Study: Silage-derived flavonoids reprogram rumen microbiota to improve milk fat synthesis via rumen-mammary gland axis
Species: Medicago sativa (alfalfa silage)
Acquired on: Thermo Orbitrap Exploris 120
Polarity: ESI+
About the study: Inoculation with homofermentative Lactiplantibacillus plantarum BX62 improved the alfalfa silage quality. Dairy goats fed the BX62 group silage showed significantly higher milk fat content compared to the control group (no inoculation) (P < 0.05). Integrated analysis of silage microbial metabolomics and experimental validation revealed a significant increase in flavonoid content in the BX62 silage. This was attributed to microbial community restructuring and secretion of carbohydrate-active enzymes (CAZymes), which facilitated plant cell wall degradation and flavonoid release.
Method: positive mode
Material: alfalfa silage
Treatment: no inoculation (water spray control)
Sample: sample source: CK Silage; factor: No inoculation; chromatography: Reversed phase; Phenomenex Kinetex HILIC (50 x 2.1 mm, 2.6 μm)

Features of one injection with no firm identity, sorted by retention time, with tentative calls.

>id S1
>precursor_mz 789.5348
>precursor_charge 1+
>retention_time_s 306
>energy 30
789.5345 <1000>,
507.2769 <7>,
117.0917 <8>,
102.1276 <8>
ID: C40H78NaO13+; most likely C40H78O13 as [M+Na]+. No structure assigned. Another ion of the same compound would help confirm this. Estimated probability 0.86.
Peak formulas, by exact mass: 117.0917 = C6H13O2+; 507.2769 = C22H44NaO11+; 789.5345 = precursor

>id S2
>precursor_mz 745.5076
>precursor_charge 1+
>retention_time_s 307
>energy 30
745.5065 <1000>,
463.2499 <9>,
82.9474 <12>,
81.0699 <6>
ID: C38H74NaO12+; most likely C38H74O12 as [M+Na]+. No structure assigned. Another ion of the same compound would help confirm this. Estimated probability 0.93.
Peak formulas, by exact mass: 81.0699 = C6H9+; 463.2499 = C20H40NaO10+; 745.5065 = precursor

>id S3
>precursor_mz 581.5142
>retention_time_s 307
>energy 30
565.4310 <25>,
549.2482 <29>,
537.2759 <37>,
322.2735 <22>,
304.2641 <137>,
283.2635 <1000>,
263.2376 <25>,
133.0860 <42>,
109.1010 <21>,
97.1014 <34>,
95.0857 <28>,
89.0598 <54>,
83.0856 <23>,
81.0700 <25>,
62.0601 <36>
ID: Fragments with one fitting formula: 89.0598 C4H9O2+. Tentative formulas, best first: C36H69O5+, score 0.75. The first would be C36H68O5 as [M+H]+.

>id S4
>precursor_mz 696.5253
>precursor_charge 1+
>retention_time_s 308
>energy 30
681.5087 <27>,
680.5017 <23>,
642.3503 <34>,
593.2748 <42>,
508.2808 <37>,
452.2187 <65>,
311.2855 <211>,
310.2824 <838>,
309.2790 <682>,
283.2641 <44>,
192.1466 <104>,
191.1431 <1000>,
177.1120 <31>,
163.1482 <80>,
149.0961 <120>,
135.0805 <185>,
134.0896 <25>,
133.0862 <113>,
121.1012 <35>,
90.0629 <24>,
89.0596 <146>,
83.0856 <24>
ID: Tentatively CCCCCCCCC=CCCCCCCCC(=O)OCCOCCOCCOCCOCCOCCOCCOCCOCCO or a related isomer (C36H70O11, [M+NH4]+). Likely class: Fatty Acyls. A better scan would help confirm this. Estimated probability 0.60.
Peak formulas, by exact mass: 89.0596 = C4H9O2+; 133.0862 = C6H13O3+; 135.0805 = C9H11O+; 149.0961 = C10H13O+; 163.1482 = C12H19+; 191.1431 = C13H19O+; 283.2641 = C18H35O2+; 309.2790 = C20H37O2+
Chance of each structure for C36H70O11 [M+NH4]+: 0.60 CCCCCCCCC=CCCCCCCCC(=O)OCCOCCOCCOCCOCCOCCOCCOCCOCCO; 0.40 not listed

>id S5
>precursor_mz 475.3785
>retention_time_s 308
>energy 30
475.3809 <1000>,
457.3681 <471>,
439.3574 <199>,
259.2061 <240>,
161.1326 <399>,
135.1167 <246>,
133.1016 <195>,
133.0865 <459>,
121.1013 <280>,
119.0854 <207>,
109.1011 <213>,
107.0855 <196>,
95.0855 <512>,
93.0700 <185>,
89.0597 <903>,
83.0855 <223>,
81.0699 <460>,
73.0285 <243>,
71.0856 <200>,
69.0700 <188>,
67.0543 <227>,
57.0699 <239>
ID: Tentative composition C30H51O4+. Estimated probability 0.53.
Peak formulas, by exact mass: 57.0699 = C4H9+; 67.0543 = C5H7+; 69.0700 = C5H9+; 71.0856 = C5H11+; 73.0285 = C3H5O2+; 81.0699 = C6H9+; 83.0855 = C6H11+; 93.0700 = C7H9+; 95.0855 = C7H11+; 107.0855 = C8H11+; 109.1011 = C8H13+; 119.0854 = C9H11+; 121.1013 = C9H13+; 133.1016 = C10H13+; 135.1167 = C10H15+; 161.1326 = C12H17+; 259.2061 = C18H27O+; 439.3574 = C30H47O2+ loss of 2 H2O; 457.3681 = C30H49O3+ loss of H2O; 475.3809 = precursor

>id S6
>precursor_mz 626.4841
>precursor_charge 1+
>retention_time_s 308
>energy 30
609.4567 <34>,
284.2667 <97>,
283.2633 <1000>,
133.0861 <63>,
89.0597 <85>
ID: Likely CCCCCCCCCCCCCCCC(=O)OCCOCCOCCOCCOCCOCCOCCOCCO or a close isomer (C32H64O10, [M+NH4]+). Likely class: Fatty Acyls. Estimated probability 0.79.
Peak formulas, by exact mass: 89.0597 = C4H9O2+; 133.0861 = C6H13O3+; 283.2633 = C18H35O2+
Chance of each structure for C32H64O10 [M+NH4]+: 0.79 CCCCCCCCCCCCCCCC(=O)OCCOCCOCCOCCOCCOCCOCCOCCO; 0.21 not listed

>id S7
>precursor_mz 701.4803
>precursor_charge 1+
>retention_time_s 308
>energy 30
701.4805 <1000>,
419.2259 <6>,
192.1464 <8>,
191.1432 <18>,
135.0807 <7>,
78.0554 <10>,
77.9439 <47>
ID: Ion formula C36H70NaO11+; adduct and structure open. Another ion of the same compound would help confirm this.

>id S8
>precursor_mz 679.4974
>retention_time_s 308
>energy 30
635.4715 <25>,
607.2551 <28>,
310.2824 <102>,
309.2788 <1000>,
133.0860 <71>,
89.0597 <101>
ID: Tentatively CCCCCCCCC=CCCCCCCCC(=O)OCCOCCOCCOCCOCCOCCOCCOCCOCCO or a related isomer (C36H70O11, [M+H]+). Estimated probability 0.58.
Peak formulas, by exact mass: 89.0597 = C4H9O2+; 133.0860 = C6H13O3+; 309.2788 = C20H37O2+

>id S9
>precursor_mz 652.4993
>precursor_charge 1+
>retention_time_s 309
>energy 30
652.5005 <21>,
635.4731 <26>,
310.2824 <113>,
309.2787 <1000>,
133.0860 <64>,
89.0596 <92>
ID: Tentatively CCCCCCCCC=CCCCCCCCC(=O)OCCOCCOCCOCCOCCOCCOCCOCCO or a related isomer (C34H66O10, [M+NH4]+). Likely class: Fatty Acyls. Estimated probability 0.58.
Peak formulas, by exact mass: 309.2787 = C20H37O2+; 652.5005 = precursor
Chance of each structure for C34H66O10 [M+NH4]+: 0.58 CCCCCCCCC=CCCCCCCCC(=O)OCCOCCOCCOCCOCCOCCOCCOCCO; 0.42 not listed

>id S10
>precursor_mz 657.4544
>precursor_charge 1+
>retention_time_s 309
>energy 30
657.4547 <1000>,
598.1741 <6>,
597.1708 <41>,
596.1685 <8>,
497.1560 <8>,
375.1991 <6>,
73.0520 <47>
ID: Ion formula C34H66NaO10+; adduct and structure open. Another ion of the same compound would help confirm this.

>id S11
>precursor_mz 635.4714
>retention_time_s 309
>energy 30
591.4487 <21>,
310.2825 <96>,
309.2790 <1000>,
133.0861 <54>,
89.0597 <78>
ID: Tentatively CCCCCCCCC=CCCCCCCCC(=O)OCCOCCOCCOCCOCCOCCOCCOCCO or a related isomer (C34H66O10, [M+H]+). Likely class: Fatty Acyls. Estimated probability 0.66.
Peak formulas, by exact mass: 309.2790 = C20H37O2+
Chance of each structure for C34H66O10 [M+H]+: 0.66 CCCCCCCCC=CCCCCCCCC(=O)OCCOCCOCCOCCOCCOCCOCCOCCO; 0.34 not listed

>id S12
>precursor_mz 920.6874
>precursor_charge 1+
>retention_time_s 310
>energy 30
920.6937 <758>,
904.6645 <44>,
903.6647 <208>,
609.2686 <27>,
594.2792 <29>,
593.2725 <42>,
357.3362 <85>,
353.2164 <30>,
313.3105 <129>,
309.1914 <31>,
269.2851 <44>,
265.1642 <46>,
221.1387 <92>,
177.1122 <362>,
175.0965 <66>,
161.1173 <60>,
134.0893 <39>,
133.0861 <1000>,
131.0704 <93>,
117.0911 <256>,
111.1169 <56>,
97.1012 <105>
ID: Fragments with one fitting formula: 161.1173 C8H17O3+, 133.0861 C6H13O3+, 131.0704 C6H11O3+, 117.0911 C6H13O2+, 111.1169 C8H15+, 97.1012 C7H13+. Possible markers: 133.0861 (polyethylene glycol unit).

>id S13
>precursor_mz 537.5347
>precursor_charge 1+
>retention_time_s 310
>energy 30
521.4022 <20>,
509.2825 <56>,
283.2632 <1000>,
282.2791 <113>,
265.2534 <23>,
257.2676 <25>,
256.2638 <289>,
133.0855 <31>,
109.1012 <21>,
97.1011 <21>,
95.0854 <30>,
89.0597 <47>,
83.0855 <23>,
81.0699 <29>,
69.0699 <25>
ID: Tentative composition C34H69N2O2+. Estimated probability 0.90.
Peak formulas, by exact mass: 256.2638 = C16H34NO+; 282.2791 = C18H36NO+; 283.2632 = C18H35O2+

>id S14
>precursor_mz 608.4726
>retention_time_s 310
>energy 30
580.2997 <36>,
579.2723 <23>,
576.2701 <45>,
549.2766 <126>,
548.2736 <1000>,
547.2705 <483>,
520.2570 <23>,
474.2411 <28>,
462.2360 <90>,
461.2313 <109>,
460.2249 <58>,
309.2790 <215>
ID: Tentative composition C32H66NO9+. Another ion of the same compound would help confirm this. The spectrum may be mixed.

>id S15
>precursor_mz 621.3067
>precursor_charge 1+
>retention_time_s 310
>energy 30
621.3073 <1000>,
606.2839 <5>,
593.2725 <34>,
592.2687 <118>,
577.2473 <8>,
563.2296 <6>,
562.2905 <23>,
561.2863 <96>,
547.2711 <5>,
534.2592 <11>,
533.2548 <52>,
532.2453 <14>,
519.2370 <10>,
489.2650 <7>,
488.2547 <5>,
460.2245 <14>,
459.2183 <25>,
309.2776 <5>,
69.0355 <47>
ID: C37H41N4O5+; most likely C37H40N4O5 as [M+H]+. No structure assigned. Likely class: Tetrapyrroles and derivatives. Estimated probability 0.89.
Peak formulas, by exact mass: 459.2183 = C30H27N4O+; 488.2547 = C29H34N3O4+; 489.2650 = C32H33N4O+; 532.2453 = C33H32N4O3+•; 533.2548 = C33H33N4O3+ loss of C4H8O2; 547.2711 = C34H35N4O3+ loss of C3H6O2; 561.2863 = C35H37N4O3+ loss of C2H4O2; 563.2296 = C33H31N4O5+ loss of C4H10; 592.2687 = C35H36N4O5+•; 621.3073 = precursor
Chance of each structure for C37H40N4O5 [M+H]+: 0.15 CCC1=C(C)C2=NC1=CC1=C(C)C3=C(O)CC(=C4NC(=CC5=NC(=C2)C(C=CCOC(C)=O)=C5C)C(C)C4CCC(=O)OC)C3=N1; 0.12 C=Cc1c(C)c2cc3nc(c4c5[nH]c(cc6nc(cc1[nH]2)C(C)=C6CC)c(C)c5C(=C)C4(O)C(=O)OC)C(CCC(=O)OCC)C3; 0.05 C=CC1=C(C)C2=NC1=CC1=NC(=CC3=C(C)C4=C(O)C(C(=O)OC)C(=C5NC(=C2)C(C)C5(C)CCC(=O)OC)C4=N3)C(CC)=C1C; 0.68 not listed
